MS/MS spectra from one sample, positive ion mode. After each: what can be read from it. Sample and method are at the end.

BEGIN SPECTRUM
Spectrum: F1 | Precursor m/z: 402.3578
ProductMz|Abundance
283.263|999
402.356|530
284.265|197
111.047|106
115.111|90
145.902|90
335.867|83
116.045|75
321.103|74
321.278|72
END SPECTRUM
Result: Ion formula probably C23H48NO4+. RT = 6.4 min.
Assigned peaks: 115.111: C7H15O+ | 283.263: C18H35O2+ | 321.278: C21H37O2+ | 402.356: C23H48NO4+ (precursor)

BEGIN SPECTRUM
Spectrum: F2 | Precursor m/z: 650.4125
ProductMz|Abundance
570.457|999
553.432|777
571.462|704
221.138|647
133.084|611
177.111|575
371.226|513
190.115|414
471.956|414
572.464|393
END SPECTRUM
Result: Mass differences fit SO3 to 570.457. No confident formula. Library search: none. RT = 6.4 min

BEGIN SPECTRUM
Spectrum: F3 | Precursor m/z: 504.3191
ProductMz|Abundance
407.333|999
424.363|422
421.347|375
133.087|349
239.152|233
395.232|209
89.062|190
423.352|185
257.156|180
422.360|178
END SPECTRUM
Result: Ion formula probably C22H50NO9S+. A better scan would help confirm this. RT = 6.4 min

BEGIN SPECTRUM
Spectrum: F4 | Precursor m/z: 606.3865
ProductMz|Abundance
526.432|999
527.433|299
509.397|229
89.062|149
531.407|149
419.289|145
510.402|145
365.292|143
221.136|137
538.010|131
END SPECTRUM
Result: Ion formula probably C27H60NO11S+. A better scan would help confirm this. RT = 6.4 min

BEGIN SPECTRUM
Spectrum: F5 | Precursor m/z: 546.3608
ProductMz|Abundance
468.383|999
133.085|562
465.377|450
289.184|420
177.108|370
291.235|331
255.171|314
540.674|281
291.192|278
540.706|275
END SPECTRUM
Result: No confident formula. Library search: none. RT = 6.4 min

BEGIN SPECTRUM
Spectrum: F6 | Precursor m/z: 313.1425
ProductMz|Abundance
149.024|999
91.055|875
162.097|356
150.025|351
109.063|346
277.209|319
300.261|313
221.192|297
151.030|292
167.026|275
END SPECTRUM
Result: Tentatively Benzyl butyl phthalate, CCCCOC(=O)c1ccccc1C(=O)OCc1ccccc1 or a related isomer (C19H20O4, [M+H]+). Much of the strong signal is not assigned to this ion. RT = 6.4 min

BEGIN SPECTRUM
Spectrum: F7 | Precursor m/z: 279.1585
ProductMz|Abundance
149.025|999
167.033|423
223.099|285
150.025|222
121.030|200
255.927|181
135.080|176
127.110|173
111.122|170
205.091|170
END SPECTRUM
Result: Ion C16H23O4+, likely [M+H]+ of C16H22O4; structure open. Much of the strong signal is not assigned to this ion. RT = 6.5 min

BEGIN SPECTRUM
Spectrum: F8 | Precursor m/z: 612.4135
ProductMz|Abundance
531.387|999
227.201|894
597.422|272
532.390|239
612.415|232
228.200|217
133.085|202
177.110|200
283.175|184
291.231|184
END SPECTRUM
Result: No confident formula. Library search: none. RT = 6.5 min

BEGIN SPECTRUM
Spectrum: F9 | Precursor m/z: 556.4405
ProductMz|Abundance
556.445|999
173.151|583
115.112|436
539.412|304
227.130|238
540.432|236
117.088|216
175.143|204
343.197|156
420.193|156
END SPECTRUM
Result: Ion formula probably C28H62NO9+. RT = 6.5 min

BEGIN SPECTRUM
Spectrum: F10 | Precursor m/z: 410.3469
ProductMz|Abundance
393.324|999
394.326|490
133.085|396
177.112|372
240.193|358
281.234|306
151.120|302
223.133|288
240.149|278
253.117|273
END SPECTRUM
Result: The ion is C21H48NO6+. A better scan would help confirm this. Much of the strong signal is not assigned to this ion. RT = 6.5 min

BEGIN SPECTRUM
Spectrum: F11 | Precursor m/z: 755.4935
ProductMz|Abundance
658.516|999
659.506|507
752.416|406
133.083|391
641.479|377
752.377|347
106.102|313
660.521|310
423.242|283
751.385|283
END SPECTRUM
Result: No confident formula. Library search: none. RT = 6.5 min

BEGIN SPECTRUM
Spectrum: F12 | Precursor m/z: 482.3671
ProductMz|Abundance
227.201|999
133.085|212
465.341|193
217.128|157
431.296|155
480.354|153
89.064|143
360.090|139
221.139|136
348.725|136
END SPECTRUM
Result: The ion is C24H52NO8+. A better scan would help confirm this. Much of the strong signal is not assigned to this ion. RT = 6.5 min

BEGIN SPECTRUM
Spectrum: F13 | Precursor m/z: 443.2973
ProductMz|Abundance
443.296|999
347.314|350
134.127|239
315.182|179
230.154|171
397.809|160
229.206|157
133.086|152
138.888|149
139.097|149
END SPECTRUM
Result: The ion is C22H44NaO7+. This ion alone may not settle the call. Much of the strong signal is not assigned to this ion. RT = 6.5 min

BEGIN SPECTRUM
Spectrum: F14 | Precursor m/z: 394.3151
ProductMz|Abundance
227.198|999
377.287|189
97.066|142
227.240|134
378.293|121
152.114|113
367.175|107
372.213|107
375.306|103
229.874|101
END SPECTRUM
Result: Ion formula probably C20H44NO6+. Much of the strong signal is not assigned to this ion. RT = 6.5 min

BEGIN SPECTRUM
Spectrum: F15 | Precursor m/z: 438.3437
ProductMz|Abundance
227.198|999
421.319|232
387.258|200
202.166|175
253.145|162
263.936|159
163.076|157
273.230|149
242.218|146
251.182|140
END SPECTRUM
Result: The ion is C22H48NO7+. A better scan would help confirm this. RT = 6.5 min

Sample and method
Organism: Homo sapiens
MS platform: maXis
Clinical group: healthy
Treatment: common beauty products applied
Method: C18 positive ESI, maXis Q-TOF
Time: week 5.5
Material: skin swab, Arm
Study: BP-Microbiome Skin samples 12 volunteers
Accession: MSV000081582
